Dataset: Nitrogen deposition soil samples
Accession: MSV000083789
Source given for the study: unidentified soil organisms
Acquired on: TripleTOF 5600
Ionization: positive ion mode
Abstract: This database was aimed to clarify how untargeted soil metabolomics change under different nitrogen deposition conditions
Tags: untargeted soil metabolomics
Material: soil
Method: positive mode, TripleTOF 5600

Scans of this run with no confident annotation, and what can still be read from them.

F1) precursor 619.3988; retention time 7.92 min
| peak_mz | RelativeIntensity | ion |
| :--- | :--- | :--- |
| 437.3626 | 12 | C27H49O4+ (loss of C12H6O2) |
| 437.3418 | 100 | C30H45O2+ (loss of C9H10O4) |
| 411.3197 | 50 |  |
| 409.3346 | 49 | C25H45O4+ |
| 261.1966 | 9 |  |
| 259.1713 | 9 | C17H23O2+ |
| 243.2122 | 9 | C18H27+ |
| 241.1915 | 9 |  |
| 203.1783 | 33 | C15H23+ |
| 201.1642 | 9 | C15H21+ |
| 177.1665 | 17 |  |
| 165.0501 | 25 |  |
| 163.1473 | 9 | C12H19+ |
| 147.0444 | 41 | C9H7O2+ |
Annotation: Tentative composition C39H55O6+. Confidence 0.65.
Structure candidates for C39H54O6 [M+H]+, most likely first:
- 2-O-E-p-coumaroyl alphitolic acid, C=C(C)C1CCC2(C(=O)O)CCC3(C)C(CCC4C5(C)CC(OC(=O)C=Cc6ccc(O)cc6)C(O)C(C)(C)C5CCC43C)C12: 0.20
- 3-O-E-p-coumaroyl alphitolic acid, C=C(C)C1CCC2(C(=O)O)CCC3(C)C(CCC4C5(C)CC(O)C(OC(=O)C=Cc6ccc(O)cc6)C(C)(C)C5CCC43C)C12: 0.11
- C=C(C)C1CCC2(COC(=O)C=Cc3ccc(O)cc3)CCC3(C(=O)O)C(CCC4C5(C)CCC(O)C(C)(C)C5CCC43C)C12: 0.10
- something else: 0.59

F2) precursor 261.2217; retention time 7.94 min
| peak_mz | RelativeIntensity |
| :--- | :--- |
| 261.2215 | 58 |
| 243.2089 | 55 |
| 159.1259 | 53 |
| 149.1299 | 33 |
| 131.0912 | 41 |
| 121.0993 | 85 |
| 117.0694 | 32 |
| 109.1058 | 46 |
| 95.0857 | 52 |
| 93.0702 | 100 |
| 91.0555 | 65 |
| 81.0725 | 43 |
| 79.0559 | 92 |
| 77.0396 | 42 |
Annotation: Tentative composition C18H29O+. Possibly formed in the source.

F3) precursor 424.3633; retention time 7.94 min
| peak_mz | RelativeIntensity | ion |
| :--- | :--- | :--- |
| 424.3623 | 9 | C22H50NO6+ precursor |
| 407.3377 | 12 | C22H47O6+ (loss of NH3) |
| 352.2631 | 22 |  |
| 284.2186 | 12 |  |
| 239.1772 | 14 |  |
| 239.1484 | 100 | C10H23O6+ (loss of C12H27N) |
| 177.1134 | 27 |  |
| 151.0998 | 13 |  |
| 147.1129 | 8 |  |
| 133.0853 | 44 |  |
| 107.0884 | 7 |  |
| 89.0607 | 73 |  |
| 81.0709 | 9 | C6H9+ |
| 45.0372 | 12 |  |
Annotation: Tentatively Laureth-5, CCCCCCCCCCCCOCCOCCOCCOCCOCCO or a related isomer (C22H46O6, [M+NH4]+). Class: Organooxygen compounds. Confidence 0.65.
Structure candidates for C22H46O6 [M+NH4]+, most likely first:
- Laureth-5, CCCCCCCCCCCCOCCOCCOCCOCCOCCO: 0.65
- CCCCCCCCCCC(C)OCCOCCOCCOCCOCCO: 0.06
- something else: 0.29

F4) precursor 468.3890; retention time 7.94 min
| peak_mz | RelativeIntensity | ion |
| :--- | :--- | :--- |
| 468.3858 | 48 | C24H54NO7+ precursor |
| 451.3696 | 14 |  |
| 417.0114 | 5 |  |
| 283.1749 | 100 | C12H27O7+ (loss of C12H27N) |
| 241.2459 | 12 |  |
| 240.2373 | 5 |  |
| 239.1472 | 9 |  |
| 228.2328 | 3 |  |
| 177.1166 | 23 |  |
| 177.1044 | 4 |  |
| 133.0845 | 30 |  |
| 89.0592 | 55 |  |
| 83.0840 | 3 |  |
| 45.0367 | 13 |  |
Annotation: Tentative composition C24H54NO7+. Class: Organooxygen compounds. This scan alone may not settle the call. Confidence 0.75.

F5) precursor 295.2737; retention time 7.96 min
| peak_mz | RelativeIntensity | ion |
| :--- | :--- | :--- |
| 278.2187 | 81 |  |
| 243.2128 | 56 |  |
| 180.1492 | 87 |  |
| 179.1434 | 100 | C12H19O+ (loss of C6H16N2) |
| 123.1166 | 41 | C9H15+ (loss of C9H20N2O) |
| 109.1023 | 46 | C8H13+ (loss of C10H22N2O) |
| 105.0702 | 47 | C8H9+ (loss of C10H26N2O) |
| 95.0856 | 82 | C7H11+ |
| 95.0503 | 38 | C6H7O+ |
| 93.0731 | 53 |  |
| 83.0869 | 42 | C6H11+ |
| 81.0700 | 88 | C6H9+ |
| 79.0553 | 61 | C6H7+ |
| 67.0548 | 58 | C5H7+ |
Annotation: Tentative composition C18H35N2O+. Another ion of the same compound would help confirm this. Confidence 0.74.

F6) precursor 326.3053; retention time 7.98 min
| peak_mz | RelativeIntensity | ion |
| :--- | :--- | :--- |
| 309.2806 | 95 | C20H37O2+ (loss of NH3) |
| 291.2717 | 93 | C20H35O+ (loss of H2O + NH3) |
| 111.1188 | 57 |  |
| 109.1028 | 45 | C8H13+ |
| 97.1018 | 61 | C7H13+ |
| 95.0872 | 56 | C7H11+ |
| 93.0690 | 50 | C7H9+ |
| 83.0851 | 69 | C6H11+ |
| 81.0706 | 100 | C6H9+ |
| 79.0556 | 51 | C6H7+ |
| 71.0875 | 44 |  |
| 69.0740 | 61 |  |
| 67.0553 | 66 | C5H7+ |
| 57.0686 | 38 | C4H9+ |
Annotation: C20H40NO2+; most likely C20H36O2 as [M+NH4]+. No structure assigned. Confidence 0.80.

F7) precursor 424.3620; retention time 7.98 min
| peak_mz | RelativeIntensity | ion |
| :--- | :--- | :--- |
| 407.3501 | 14 |  |
| 352.2860 | 15 |  |
| 284.2032 | 9 |  |
| 239.1488 | 100 | C10H23O6+ (loss of C12H27N) |
| 195.1179 | 12 |  |
| 177.1118 | 9 |  |
| 135.1207 | 12 |  |
| 133.0991 | 12 |  |
| 133.0863 | 59 |  |
| 105.0704 | 9 | C8H9+ |
| 100.1080 | 12 |  |
| 89.0601 | 58 |  |
| 81.0714 | 14 | C6H9+ |
| 45.0379 | 24 |  |
Annotation: [M+NH4]+ of C22H46O6; probably Laureth-5, CCCCCCCCCCCCOCCOCCOCCOCCOCCO or a near isomer. Class: Organooxygen compounds. This scan alone may not settle the call. Confidence 0.73.
Structure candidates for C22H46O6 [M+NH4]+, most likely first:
- Laureth-5, CCCCCCCCCCCCOCCOCCOCCOCCOCCO: 0.44
- CCCCCCCCCCC(C)OCCOCCOCCOCCOCCO: 0.15
- CCCCCCCCCC(CC)OCCOCCOCCOCCOCCO: 0.08
- CCCCCCCC(CCCC)OCCOCCOCCOCCOCCO: 0.04
- something else: 0.29

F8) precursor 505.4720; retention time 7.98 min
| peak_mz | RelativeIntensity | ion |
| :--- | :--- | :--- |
| 278.2492 | 11 | C18H32NO+ |
| 261.2203 | 24 | C18H29O+ |
| 243.2109 | 8 | C18H27+ |
| 228.2326 | 100 | C14H30NO+ |
| 163.1479 | 5 | C12H19+ |
| 149.1308 | 5 |  |
| 145.1023 | 4 |  |
| 121.1005 | 4 |  |
| 109.1022 | 6 | C8H13+ |
| 107.0875 | 4 |  |
| 95.0860 | 7 | C7H11+ |
| 93.0715 | 3 |  |
| 81.0710 | 4 | C6H9+ |
| 67.0570 | 4 |  |
Annotation: Tentative composition C32H61N2O2+. Confidence 0.68.
Structure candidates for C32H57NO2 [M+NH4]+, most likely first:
- CCC=CCC=CCC=CCCCCCCCC(=O)NC(=O)CCCCCCCCCCCCC (in silico): 0.20
- something else: 0.80

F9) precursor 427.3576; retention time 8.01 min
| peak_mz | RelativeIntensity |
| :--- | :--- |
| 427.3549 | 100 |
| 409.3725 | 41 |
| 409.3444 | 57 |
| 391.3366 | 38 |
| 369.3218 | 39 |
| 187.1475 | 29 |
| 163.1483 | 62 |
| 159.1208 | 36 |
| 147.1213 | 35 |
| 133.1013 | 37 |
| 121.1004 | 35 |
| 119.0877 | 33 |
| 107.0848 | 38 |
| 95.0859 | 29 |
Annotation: Ion formula C29H47O2+; adduct and structure open.

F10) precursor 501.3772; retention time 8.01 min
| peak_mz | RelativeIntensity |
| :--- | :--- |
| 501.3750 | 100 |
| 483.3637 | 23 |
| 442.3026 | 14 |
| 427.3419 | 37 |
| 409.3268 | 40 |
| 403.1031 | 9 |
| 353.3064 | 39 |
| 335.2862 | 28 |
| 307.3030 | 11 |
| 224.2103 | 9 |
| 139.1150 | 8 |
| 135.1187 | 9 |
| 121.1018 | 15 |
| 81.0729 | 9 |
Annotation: Mass differences fit C3H9N to 442.3026. Fragments with one fitting formula: 135.1187 C10H15+, 121.1018 C9H13+. Formula: undetermined. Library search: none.

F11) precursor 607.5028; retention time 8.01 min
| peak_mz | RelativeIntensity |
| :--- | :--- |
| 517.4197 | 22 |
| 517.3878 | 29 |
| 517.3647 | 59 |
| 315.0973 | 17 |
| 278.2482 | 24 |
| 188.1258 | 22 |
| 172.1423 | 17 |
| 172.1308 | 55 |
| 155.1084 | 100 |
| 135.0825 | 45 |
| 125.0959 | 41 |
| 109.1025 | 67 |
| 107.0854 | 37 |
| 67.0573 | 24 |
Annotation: Fragments with one fitting formula: 155.1084 C9H15O2+, 109.1025 C8H13+. Formula: undetermined. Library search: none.

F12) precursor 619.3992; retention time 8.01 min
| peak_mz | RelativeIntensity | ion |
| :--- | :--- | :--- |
| 619.4019 | 23 | C39H55O6+ precursor |
| 455.3554 | 10 | C30H47O3+ (loss of C9H8O3) |
| 437.3413 | 100 | C30H45O2+ (loss of C9H10O4) |
| 411.3255 | 20 | C28H43O2+ |
| 409.3455 | 22 | C29H45O+ |
| 391.3370 | 13 | C29H43+ |
| 261.1847 | 16 | C17H25O2+ |
| 215.1782 | 10 | C16H23+ |
| 203.1793 | 24 | C15H23+ |
| 201.1620 | 10 |  |
| 189.1630 | 9 | C14H21+ |
| 177.1631 | 8 | C13H21+ |
| 165.0541 | 24 | C9H9O3+ |
| 147.0438 | 30 | C9H7O2+ |
Annotation: Tentatively 3-O-cis-Coumaroylmaslinic acid, CC1(C)CCC2(C(=O)O)CCC3(C)C(=CCC4C5(C)CC(O)C(OC(=O)C=Cc6ccc(O)cc6)C(C)(C)C5CCC43C)C2C1 or a related isomer (C39H54O6, [M+H]+). Class: Prenol lipids. Confidence 0.52.
Structure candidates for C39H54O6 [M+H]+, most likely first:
- 3-O-cis-Coumaroylmaslinic acid, CC1(C)CCC2(C(=O)O)CCC3(C)C(=CCC4C5(C)CC(O)C(OC(=O)C=Cc6ccc(O)cc6)C(C)(C)C5CCC43C)C2C1: 0.17
- CC1CCC2(C(=O)O)CCC3(C)C(=CCC4C5(C)CC(O)C(OC(=O)C=Cc6ccc(O)cc6)C(C)(C)C5CCC43C)C2C1C: 0.09
- something else: 0.74

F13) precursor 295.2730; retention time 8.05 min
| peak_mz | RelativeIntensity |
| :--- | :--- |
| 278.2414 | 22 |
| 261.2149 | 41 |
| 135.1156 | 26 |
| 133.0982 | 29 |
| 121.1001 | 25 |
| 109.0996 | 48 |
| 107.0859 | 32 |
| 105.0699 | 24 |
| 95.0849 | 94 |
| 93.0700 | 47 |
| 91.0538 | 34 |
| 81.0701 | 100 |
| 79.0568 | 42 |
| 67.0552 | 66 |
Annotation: Fragments with one fitting formula: 107.0859 C8H11+, 81.0701 C6H9+, 67.0552 C5H7+. Tentative formulas, best first: C18H35N2O+ (59% of fragment height). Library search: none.

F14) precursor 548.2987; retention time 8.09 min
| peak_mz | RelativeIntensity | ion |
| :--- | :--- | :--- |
| 531.2726 | 49 | C33H39O6+ (loss of NH3) |
| 411.1813 | 11 | C24H27O6+ (loss of C9H15N) |
| 397.2139 | 8 | C28H29O2+ (loss of C5H13NO4) |
| 397.1947 | 5 |  |
| 307.1208 | 6 |  |
| 263.1274 | 19 | C15H19O4+ |
| 243.0957 | 7 |  |
| 237.1674 | 3 |  |
| 235.1510 | 3 |  |
| 133.0656 | 19 | C9H9O+ |
| 119.0868 | 100 | C9H11+ |
| 111.0458 | 3 |  |
| 107.0892 | 3 |  |
| 91.0603 | 4 |  |
Annotation: C33H42NO6+; most likely C33H38O6 as [M+NH4]+. No structure assigned. Confidence 0.87.

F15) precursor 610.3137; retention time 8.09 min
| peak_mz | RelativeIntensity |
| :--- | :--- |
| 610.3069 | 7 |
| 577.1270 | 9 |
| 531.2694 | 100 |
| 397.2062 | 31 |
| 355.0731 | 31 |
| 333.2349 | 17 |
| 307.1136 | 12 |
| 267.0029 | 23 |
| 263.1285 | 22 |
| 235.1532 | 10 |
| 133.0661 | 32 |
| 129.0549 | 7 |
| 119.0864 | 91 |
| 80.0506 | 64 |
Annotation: Fragments with one fitting formula: 119.0864 C9H11+, 80.0506 C5H6N+. Formula: undetermined. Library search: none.

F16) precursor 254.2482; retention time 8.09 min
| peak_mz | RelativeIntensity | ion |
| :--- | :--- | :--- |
| 254.2462 | 50 | C16H32NO+ precursor |
| 121.1013 | 31 | C9H13+ (loss of C7H19NO) |
| 107.0853 | 30 | C8H11+ (loss of C8H21NO) |
| 97.1008 | 42 | C7H13+ (loss of C9H19NO) |
| 95.0857 | 39 | C7H11+ (loss of C9H21NO) |
| 93.0704 | 38 | C7H9+ (loss of C9H23NO) |
| 83.0862 | 76 | C6H11+ (loss of C10H21NO) |
| 81.0706 | 47 | C6H9+ (loss of C10H23NO) |
| 79.0551 | 34 | C6H7+ (loss of C10H25NO) |
| 69.0710 | 100 | C5H9+ (loss of C11H23NO) |
| 67.0560 | 30 | C5H7+ (loss of C11H25NO) |
| 57.0721 | 32 |  |
| 55.0566 | 62 |  |
| 41.0419 | 29 |  |
Annotation: A weak lead: FA 16:1 amide, C16H31NO, [M+H]+. Confidence 0.65.

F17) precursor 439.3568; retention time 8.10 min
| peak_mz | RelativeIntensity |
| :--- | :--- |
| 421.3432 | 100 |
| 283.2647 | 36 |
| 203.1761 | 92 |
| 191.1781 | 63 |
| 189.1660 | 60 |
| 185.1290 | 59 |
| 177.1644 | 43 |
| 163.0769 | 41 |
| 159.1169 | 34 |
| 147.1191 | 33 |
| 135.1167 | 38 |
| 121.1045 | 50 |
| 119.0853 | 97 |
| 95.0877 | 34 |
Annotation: Ion formula C30H47O2+; adduct and structure open.

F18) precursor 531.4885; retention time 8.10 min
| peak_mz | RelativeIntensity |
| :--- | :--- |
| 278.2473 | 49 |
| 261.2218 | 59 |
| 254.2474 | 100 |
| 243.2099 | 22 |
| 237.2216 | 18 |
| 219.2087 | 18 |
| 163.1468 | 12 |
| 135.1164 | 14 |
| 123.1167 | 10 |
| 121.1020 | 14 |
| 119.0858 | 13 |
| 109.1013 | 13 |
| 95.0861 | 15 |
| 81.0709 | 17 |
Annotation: Tentative formulas, best first: C34H63N2O2+ (92% of fragment height). If right, neutral C34H62N2O2, [M+H]+. Under C34H63N2O2+: fragment formulas: 278.2473 C18H32NO+, 261.2218 C18H29O+, 254.2474 C16H32NO+, 243.2099 C18H27+, 237.2216 C16H29O+, 219.2087 C11H27N2O2+, 135.1164 C10H15+, 123.1167 C9H15+, 121.1020 C9H13+, 119.0858 C9H11+, 109.1013 C8H13+, 95.0861 C7H11+, 81.0709 C6H9+. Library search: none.

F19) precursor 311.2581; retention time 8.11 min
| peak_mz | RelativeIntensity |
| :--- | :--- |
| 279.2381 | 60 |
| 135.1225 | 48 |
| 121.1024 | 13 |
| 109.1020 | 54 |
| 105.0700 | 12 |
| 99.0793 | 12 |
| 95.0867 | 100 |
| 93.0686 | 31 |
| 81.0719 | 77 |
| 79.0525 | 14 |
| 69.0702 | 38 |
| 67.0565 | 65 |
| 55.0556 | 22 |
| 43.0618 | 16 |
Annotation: Ion formula C19H35O3+; adduct and structure open. This scan alone may not settle the call.

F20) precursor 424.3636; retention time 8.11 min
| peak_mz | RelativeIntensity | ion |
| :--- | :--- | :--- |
| 407.3364 | 100 | C22H47O6+ (loss of NH3) |
| 301.2846 | 10 |  |
| 257.2534 | 9 |  |
| 239.1470 | 33 |  |
| 177.1109 | 28 |  |
| 169.2019 | 15 |  |
| 149.0235 | 9 |  |
| 133.0842 | 70 |  |
| 89.0598 | 64 |  |
| 85.1020 | 23 | C6H13+ |
| 71.0884 | 14 |  |
| 69.0711 | 14 | C5H9+ |
| 57.0730 | 14 |  |
| 45.0371 | 19 |  |
Annotation: Tentatively Laureth-5, CCCCCCCCCCCCOCCOCCOCCOCCOCCO or a related isomer (C22H46O6, [M+NH4]+). Class: Organooxygen compounds. This scan alone may not settle the call. Confidence 0.69.
Structure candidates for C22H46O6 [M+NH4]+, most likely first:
- Laureth-5, CCCCCCCCCCCCOCCOCCOCCOCCOCCO: 0.40
- CCCCCCCCCCC(C)OCCOCCOCCOCCOCCO: 0.13
- CCCCCCCCCC(CC)OCCOCCOCCOCCOCCO: 0.07
- CCCCCCCC(CCCC)OCCOCCOCCOCCOCCO: 0.03
- something else: 0.37

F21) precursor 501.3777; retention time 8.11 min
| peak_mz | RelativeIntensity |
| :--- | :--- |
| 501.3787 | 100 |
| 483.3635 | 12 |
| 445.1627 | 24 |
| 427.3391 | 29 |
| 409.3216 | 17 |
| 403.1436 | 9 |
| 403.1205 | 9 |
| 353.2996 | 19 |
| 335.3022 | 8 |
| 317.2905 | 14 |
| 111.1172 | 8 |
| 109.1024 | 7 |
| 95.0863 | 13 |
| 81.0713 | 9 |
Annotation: Tentative composition C28H53O7+. Another ion of the same compound would help confirm this.

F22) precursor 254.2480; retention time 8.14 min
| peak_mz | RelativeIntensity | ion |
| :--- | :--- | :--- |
| 254.2488 | 47 | C16H32NO+ precursor |
| 219.2115 | 33 | C16H27+ (loss of H2O + NH3) |
| 135.1175 | 32 | C10H15+ (loss of C6H17NO) |
| 121.1021 | 31 | C9H13+ (loss of C7H19NO) |
| 107.0864 | 31 | C8H11+ (loss of C8H21NO) |
| 97.1020 | 51 | C7H13+ (loss of C9H19NO) |
| 95.0866 | 42 | C7H11+ (loss of C9H21NO) |
| 93.0709 | 42 | C7H9+ (loss of C9H23NO) |
| 83.0870 | 81 | C6H11+ (loss of C10H21NO) |
| 81.0714 | 47 | C6H9+ (loss of C10H23NO) |
| 79.0558 | 30 | C6H7+ (loss of C10H25NO) |
| 69.0719 | 100 |  |
| 57.0726 | 41 |  |
| 55.0571 | 60 |  |
Annotation: Ion formula C16H32NO+; adduct and structure open. Confidence 1.00.

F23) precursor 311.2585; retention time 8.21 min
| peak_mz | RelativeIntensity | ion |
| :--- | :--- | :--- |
| 279.2296 | 56 |  |
| 261.2263 | 48 |  |
| 183.1357 | 100 |  |
| 135.1163 | 26 | C10H15+ (loss of C9H20O3) |
| 121.1009 | 37 | C9H13+ (loss of C10H22O3) |
| 107.0854 | 29 | C8H11+ |
| 95.0865 | 40 | C7H11+ |
| 93.0692 | 29 | C7H9+ |
| 81.0715 | 71 | C6H9+ |
| 79.0549 | 38 | C6H7+ |
| 69.0715 | 29 | C5H9+ |
| 67.0564 | 42 |  |
| 57.0740 | 31 |  |
| 55.0574 | 23 |  |
Annotation: Ion formula C19H35O3+; adduct and structure open. Confidence 1.00.

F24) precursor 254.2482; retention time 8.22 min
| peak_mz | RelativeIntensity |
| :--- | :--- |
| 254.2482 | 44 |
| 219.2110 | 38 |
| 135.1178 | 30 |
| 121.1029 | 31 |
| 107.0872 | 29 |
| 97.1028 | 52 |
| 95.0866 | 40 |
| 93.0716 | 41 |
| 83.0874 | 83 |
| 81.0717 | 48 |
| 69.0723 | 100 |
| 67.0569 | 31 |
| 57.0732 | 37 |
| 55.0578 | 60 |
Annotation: Tentative composition C16H32NO+. Another ion of the same compound would help confirm this. Much of the strong signal is not assigned to this ion.

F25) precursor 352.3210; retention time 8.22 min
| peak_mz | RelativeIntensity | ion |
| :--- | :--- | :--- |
| 352.3221 | 42 | C22H42NO2+ precursor |
| 335.2951 | 100 | C22H39O2+ (loss of NH3) |
| 317.2860 | 25 | C22H37O+ (loss of H2O + NH3) |
| 133.1010 | 12 | C10H13+ |
| 123.1183 | 19 | C9H15+ |
| 121.1037 | 13 |  |
| 119.0860 | 12 | C9H11+ |
| 109.1020 | 29 | C8H13+ |
| 95.0861 | 50 | C7H11+ |
| 83.0856 | 12 | C6H11+ |
| 81.0713 | 46 | C6H9+ |
| 79.0567 | 22 |  |
| 69.0718 | 15 |  |
| 67.0558 | 28 | C5H7+ |
Annotation: A weak lead: FA 22:3, C22H38O2, [M+NH4]+. Confidence 0.53.

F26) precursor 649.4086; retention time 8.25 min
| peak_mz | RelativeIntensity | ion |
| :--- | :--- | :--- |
| 649.3993 | 7 |  |
| 455.3490 | 3 |  |
| 437.3405 | 8 | C30H45O2+ |
| 427.3495 | 8 |  |
| 409.3490 | 19 | C29H45O+ |
| 205.1602 | 18 | C14H21O+ |
| 203.1832 | 3 |  |
| 195.0662 | 51 | C10H11O4+ |
| 189.1635 | 3 |  |
| 177.1665 | 3 |  |
| 177.0555 | 100 | C10H9O3+ |
| 175.1462 | 3 |  |
| 145.0301 | 14 | C9H5O2+ |
| 117.0332 | 4 |  |
Annotation: Tentatively COc1cc(C=CC(=O)OC2C(O)CC3(C)C(CCC4(C)C3CC=C3C5C(C)C(C)CCC5(C(=O)O)CCC34C)C2(C)C)ccc1O or a related isomer (C40H56O7, [M+H]+). Class: Prenol lipids. Confidence 0.51.
Structure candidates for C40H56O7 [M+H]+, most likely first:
- COc1cc(C=CC(=O)OC2C(O)CC3(C)C(CCC4(C)C3CC=C3C5C(C)C(C)CCC5(C(=O)O)CCC34C)C2(C)C)ccc1O: 0.05
- COc1cc(C=CC(=O)OCC23CCC4(C(=O)O)CCC(C)C(C)C4C2=CCC2C4(C)CCC(O)C(C)(C)C4CCC23C)ccc1O: 0.05
- Eucalyptolic acid, COc1cc(C=CC(=O)OC2C(O)CC3(C)C(CCC4(C)C3CC=C3C5CC(C)(C)CCC5(C(=O)O)CCC34C)C2(C)C)ccc1O: 0.04
- COc1cc(C=CC(=O)OCC23CCC4(C(=O)O)CCC(C)(C)CC4C2=CCC2C4(C)CCC(O)C(C)(C)C4CCC23C)ccc1O: 0.04
- something else: 0.82

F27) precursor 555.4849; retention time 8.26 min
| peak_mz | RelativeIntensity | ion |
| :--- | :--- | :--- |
| 302.2466 | 100 | C20H32NO+ |
| 276.2539 | 6 |  |
| 276.2321 | 26 | C18H30NO+ |
| 263.2388 | 2 |  |
| 256.2341 | 4 |  |
| 254.2477 | 7 | C16H32NO+ |
| 237.2194 | 4 |  |
| 219.2115 | 3 |  |
| 135.1199 | 4 |  |
| 109.0999 | 3 |  |
| 95.0861 | 5 | C7H11+ |
| 83.0879 | 3 |  |
| 81.0694 | 3 |  |
| 69.0724 | 3 |  |
Annotation: Tentative composition C36H63N2O2+. This scan alone may not settle the call. Confidence 0.68.

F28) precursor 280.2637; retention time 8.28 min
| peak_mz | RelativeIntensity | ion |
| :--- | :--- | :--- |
| 263.2370 | 32 | C18H31O+ (loss of NH3) |
| 245.2272 | 25 | C18H29+ (loss of H2O + NH3) |
| 109.1018 | 48 | C8H13+ (loss of C10H21NO) |
| 107.0861 | 27 | C8H11+ (loss of C10H23NO) |
| 97.1018 | 31 | C7H13+ (loss of C11H21NO) |
| 95.0861 | 90 | C7H11+ (loss of C11H23NO) |
| 93.0707 | 37 | C7H9+ (loss of C11H25NO) |
| 91.0552 | 31 | C7H7+ (loss of C11H27NO) |
| 83.0866 | 49 | C6H11+ (loss of C12H23NO) |
| 81.0711 | 100 | C6H9+ (loss of C12H25NO) |
| 79.0557 | 34 | C6H7+ |
| 69.0718 | 63 |  |
| 67.0561 | 62 |  |
| 55.0569 | 30 |  |
Annotation: Ion formula C18H34NO+; adduct and structure open. Class: Fatty Acyls. Confidence 1.00.

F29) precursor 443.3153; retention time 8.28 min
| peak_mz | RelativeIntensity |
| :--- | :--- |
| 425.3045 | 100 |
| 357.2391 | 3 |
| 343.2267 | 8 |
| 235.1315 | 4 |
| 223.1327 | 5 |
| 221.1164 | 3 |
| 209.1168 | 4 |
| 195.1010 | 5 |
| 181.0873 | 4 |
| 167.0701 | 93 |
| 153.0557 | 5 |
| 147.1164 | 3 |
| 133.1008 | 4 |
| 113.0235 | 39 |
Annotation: Mass differences fit H2O to 425.3045. Tentative formulas, best first: C28H43O4+ (95% of fragment height); C26H44NaO4+ (98% of fragment height); C23H43N2O6+ (95% of fragment height). Under C28H43O4+: assigned ions: 425.3045 C28H41O3+, 343.2267 C22H31O3+, 235.1315 C14H19O3+, 223.1327 C13H19O3+, 209.1168 C12H17O3+, 195.1010 C11H15O3+, 167.0701 C9H11O3+, 153.0557 C8H9O3+, 133.1008 C10H13+, 113.0235 C5H5O3+. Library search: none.
